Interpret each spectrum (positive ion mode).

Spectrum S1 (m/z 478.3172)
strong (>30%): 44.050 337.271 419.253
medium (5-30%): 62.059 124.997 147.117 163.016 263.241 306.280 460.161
By mass alone: 62.059 C2H8NO+, 44.050 C2H6N+. RT 3.2 min.

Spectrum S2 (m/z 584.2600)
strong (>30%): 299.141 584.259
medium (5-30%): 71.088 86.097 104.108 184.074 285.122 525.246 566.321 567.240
By mass alone: 104.108 C5H14NO+, 86.097 C5H12N+. RT 3.2 min.

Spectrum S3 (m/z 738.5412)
strong (>30%): 97.064 [C6H9O+] 133.086 264.267 [C18H34N+] 361.273 [C23H37O3+] 378.275 [C19H41NO4P+] 597.439 738.548 [precursor]
medium (5-30%): 135.119 236.242 597.494 [C39H65O4+]
Ion formula probably C42H77NO7P+. Likely class: Glycerophospholipids. (p = 0.58). RT 2.1 min.

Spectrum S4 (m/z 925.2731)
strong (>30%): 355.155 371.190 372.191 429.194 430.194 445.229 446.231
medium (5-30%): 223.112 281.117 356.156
Reads as siloxane background ion. This scan alone may not settle the call. (p = 0.93). RT 0.9 min.

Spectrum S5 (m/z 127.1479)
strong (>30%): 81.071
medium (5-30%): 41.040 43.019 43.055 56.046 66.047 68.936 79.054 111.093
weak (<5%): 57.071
Composition C9H19+; not identified further. Much of the strong signal is not assigned to this ion. RT 1.9 min.

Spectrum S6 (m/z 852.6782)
strong (>30%): 184.074 [C5H15NO4P+] 852.676 [precursor]
medium (5-30%): 86.095 [C5H12N+] 565.525 [C36H69O4+] 794.599 [C46H85NO7P+]
Ion C50H95NO7P+, likely [M+H]+ of C50H94NO7P; structure open. Likely class: Glycerophospholipids. (p = 0.89). RT 2.2 min.

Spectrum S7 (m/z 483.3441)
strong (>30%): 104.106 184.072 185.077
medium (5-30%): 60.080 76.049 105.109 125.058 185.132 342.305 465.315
By mass alone: 104.106 C5H14NO+, 60.080 C3H10N+. RT 3.4 min.

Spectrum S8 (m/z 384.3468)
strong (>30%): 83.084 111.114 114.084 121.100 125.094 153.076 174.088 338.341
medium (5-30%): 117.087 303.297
Ion formula probably C23H46NO3+. Much of the strong signal is not assigned to this ion. RT 1.4 min.

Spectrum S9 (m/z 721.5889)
strong (>30%): 184.073 [C5H15NO4P+] 185.079 721.582 [precursor]
medium (5-30%): 59.059 [C2H7N2+] 241.198 284.266
Ion C39H82N2O7P+, likely [M+H]+ of C39H81N2O7P; structure open. (p = 0.71). RT 2.5 min.

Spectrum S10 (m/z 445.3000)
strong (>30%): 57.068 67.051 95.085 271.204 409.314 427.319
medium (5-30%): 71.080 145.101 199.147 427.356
By mass alone: 57.068 C4H9+. RT 1.5 min.

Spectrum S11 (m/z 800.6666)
strong (>30%): 184.076 [C12H10NO+]
medium (5-30%): 782.566
Ion C45H91N3O6P+, likely [M+NH4]+ of C45H87N2O6P; structure open. (p = 0.74). RT 4.7 min.

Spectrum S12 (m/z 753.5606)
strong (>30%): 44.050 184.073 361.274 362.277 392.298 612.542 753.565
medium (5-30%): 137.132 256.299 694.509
Losses from the precursor: C2H8NO4P to 612.542. By mass alone: 44.050 C2H6N+. RT 4.9 min.

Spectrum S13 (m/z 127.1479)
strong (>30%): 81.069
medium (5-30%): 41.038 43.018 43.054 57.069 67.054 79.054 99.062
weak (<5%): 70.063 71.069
Composition C9H19+; not identified further. Much of the strong signal is not assigned to this ion. RT 1.3 min.

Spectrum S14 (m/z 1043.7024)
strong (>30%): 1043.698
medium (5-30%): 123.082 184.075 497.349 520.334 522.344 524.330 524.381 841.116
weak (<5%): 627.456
Ion formula probably C52H105N2O14P2+. Another ion of the same compound would help confirm this. RT 2.0 min.

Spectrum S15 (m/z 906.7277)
strong (>30%): 184.073 [C5H15NO4P+] 906.726 [precursor]
medium (5-30%): 186.077 233.171 478.293
weak (<5%): 613.152 848.647 [C50H91NO7P+] 870.558
Ion formula probably C54H101NO7P+. (p = 0.60). RT 3.4 min.

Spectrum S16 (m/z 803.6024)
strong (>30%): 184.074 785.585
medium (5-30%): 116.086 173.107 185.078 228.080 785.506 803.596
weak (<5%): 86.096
Tentatively the lipid PC 36:2;O (C44H84NO9P, [M+H]+). The selected precursor is its M+1 isotope peak. (p = 0.51). RT 4.8 min.

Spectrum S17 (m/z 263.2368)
strong (>30%): 55.054 [C4H7+] 67.053 71.086 [C5H11+] 81.069 [C6H9+] 95.086 [C7H11+] 109.100 [C8H13+] 119.086 [C9H11+] 121.101 [C9H13+] 135.116 [C10H15+] 245.223
Ion C18H31O+, likely [M+H]+ of C18H30O; structure open. (p = 0.84). RT 1.4 min.

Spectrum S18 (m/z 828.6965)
strong (>30%): 184.071 [C7H10N3O3+]
medium (5-30%): 810.594 828.699 [precursor]
weak (<5%): 666.639 810.543 811.598
Probably SM 42:3;O2, C47H91N2O6P, as [M+NH4]+. (p = 0.77). RT 3.1 min.

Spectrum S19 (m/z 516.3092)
strong (>30%): 89.005 104.109 [C5H14NO+] 184.075 343.261 457.234 [C21H39NaO7P+]
medium (5-30%): 146.980 155.094 208.925 457.308 [C23H47NaO5P+] 496.880
Tentatively the lipid LPC 16:1 (C24H48NO7P, [M+Na]+). (p = 0.51). RT 2.5 min.

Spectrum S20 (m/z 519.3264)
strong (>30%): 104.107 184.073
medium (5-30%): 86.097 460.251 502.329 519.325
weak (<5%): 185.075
By mass alone: 104.107 C5H14NO+, 86.097 C5H12N+. RT 3.1 min.

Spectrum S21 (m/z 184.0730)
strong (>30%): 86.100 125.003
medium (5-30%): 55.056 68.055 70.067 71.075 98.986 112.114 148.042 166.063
Composition C5H15NO4P+; not identified further. This scan alone may not settle the call. Much of the strong signal is not assigned to this ion. RT 1.9 min.

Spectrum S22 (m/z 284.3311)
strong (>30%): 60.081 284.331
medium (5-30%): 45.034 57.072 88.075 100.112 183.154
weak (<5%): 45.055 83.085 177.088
Composition C19H42N+; not identified further. RT 0.4 min.

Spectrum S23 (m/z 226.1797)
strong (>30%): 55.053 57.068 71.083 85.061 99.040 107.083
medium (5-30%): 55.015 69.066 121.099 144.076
Ion formula probably C13H24NO2+. Much of the strong signal is not assigned to this ion. RT 1.5 min.

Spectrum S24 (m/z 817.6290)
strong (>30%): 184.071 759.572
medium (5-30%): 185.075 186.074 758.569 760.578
Ion formula probably C48H86N2O6P+. RT 1.2 min.

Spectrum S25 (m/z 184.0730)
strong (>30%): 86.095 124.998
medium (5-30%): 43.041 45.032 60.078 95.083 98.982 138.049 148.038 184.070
Composition C5H15NO4P+; not identified further. This scan alone may not settle the call. Much of the strong signal is not assigned to this ion. RT 1.2 min.

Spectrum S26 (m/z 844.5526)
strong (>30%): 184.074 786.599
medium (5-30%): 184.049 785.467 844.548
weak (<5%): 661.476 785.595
Ion formula probably C46H80NNaO9P+. Another ion of the same compound would help confirm this. Much of the strong signal is not assigned to this ion. RT 5.0 min.

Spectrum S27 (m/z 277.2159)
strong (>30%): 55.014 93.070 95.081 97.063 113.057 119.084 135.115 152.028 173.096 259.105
Ion C18H29O2+, likely [M+H]+ of C18H28O2; structure open. Much of the strong signal is not assigned to this ion. RT 1.5 min.

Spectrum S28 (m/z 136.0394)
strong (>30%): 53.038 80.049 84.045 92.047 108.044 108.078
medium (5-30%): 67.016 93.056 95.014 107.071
Composition C7H6NO2+; not identified further. Another ion of the same compound would help confirm this. RT 1.3 min.

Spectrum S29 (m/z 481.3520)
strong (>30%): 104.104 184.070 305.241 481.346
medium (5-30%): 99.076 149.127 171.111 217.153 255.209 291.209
By mass alone: 149.127 C6H17N2O2+. RT 1.5 min.

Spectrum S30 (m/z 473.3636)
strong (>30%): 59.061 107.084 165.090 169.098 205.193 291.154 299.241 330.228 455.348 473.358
Ion formula probably C30H49O4+. Much of the strong signal is not assigned to this ion. RT 1.5 min.

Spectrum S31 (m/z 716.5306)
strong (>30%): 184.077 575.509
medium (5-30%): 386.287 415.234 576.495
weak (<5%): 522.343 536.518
Candidate ion formulas, none certain: C39H74NO10+ 0.13. Losses from the precursor: C2H8NO4P to 575.509. RT 1.9 min.

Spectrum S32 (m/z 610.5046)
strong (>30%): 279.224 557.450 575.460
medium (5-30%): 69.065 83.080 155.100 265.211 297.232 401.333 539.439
Ion formula probably C36H68NO6+. Much of the strong signal is not assigned to this ion. RT 1.4 min.

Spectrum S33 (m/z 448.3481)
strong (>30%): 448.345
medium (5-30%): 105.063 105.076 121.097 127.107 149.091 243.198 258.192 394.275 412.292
By mass alone: 149.091 C5H13N2O3+. RT 1.6 min.

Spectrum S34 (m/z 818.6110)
strong (>30%): 184.073 818.606
medium (5-30%): 185.076 760.584
weak (<5%): 86.096
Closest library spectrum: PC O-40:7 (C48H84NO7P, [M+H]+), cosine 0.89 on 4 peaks; too weak to name it. RT 1.0 min.

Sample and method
Source: Homo sapiens
Instrument: 6545 Q-TOF LC/MS
Gradient duration: 120 min
Dose: 10 uL injection
Data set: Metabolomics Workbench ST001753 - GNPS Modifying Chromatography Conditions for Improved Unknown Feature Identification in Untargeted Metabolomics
